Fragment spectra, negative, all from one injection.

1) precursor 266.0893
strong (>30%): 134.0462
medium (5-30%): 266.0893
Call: Mass differences fit C5H8O4 to 134.0462. Tentatively Adenosine, Nc1ncnc2c1ncn2C1OC(CO)C(O)C1O or a related isomer (C10H13N5O4, [M-H]-). Retention 2.6 min. CE 30.
Structure candidates for C10H13N5O4 [M-H]-, most likely first: Adenosine, Nc1ncnc2c1ncn2C1OC(CO)C(O)C1O (0.38) | 2-(hydroxymethyl)-5-(2-imino-1H-purin-9-yl)oxolane-3,4-diol, N=c1nc2c(c[nH]1)ncn2C1OC(CO)C(O)C1O (0.09) | Nc1nncc2c1ncn2C1OC(CO)C(O)C1O (0.06) | Nc1cnnc2c1ncn2C1OC(CO)C(O)C1O (0.04) | not listed (0.43)

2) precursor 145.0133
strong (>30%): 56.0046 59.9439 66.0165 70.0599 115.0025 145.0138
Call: Mass differences fit CH2O to 115.0025. Tentative composition C5H5O5-. A better scan would help confirm this. The spectrum may be mixed. Retention 2.6 min. CE 30.

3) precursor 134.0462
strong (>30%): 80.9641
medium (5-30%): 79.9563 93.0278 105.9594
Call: The ion is C4H8NO4-. Possibly formed in the source. Some main peaks are unassigned, so the spectrum may be mixed. Retention 2.6 min. CE 30.

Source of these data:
Sample origin: Mus musculus
Instrument: Thermo Q Exactive HF-X Orbitrap
Study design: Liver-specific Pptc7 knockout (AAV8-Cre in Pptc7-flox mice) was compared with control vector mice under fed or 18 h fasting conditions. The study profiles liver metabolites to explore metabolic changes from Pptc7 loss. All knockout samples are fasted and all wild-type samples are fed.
Run details: treatment: fasting 18 h; method: HILIC negative mode; extract: acetonitrile/methanol/water 4/4/2; material: Liver; genotype: hepatic Pptc7 knockout
Dataset: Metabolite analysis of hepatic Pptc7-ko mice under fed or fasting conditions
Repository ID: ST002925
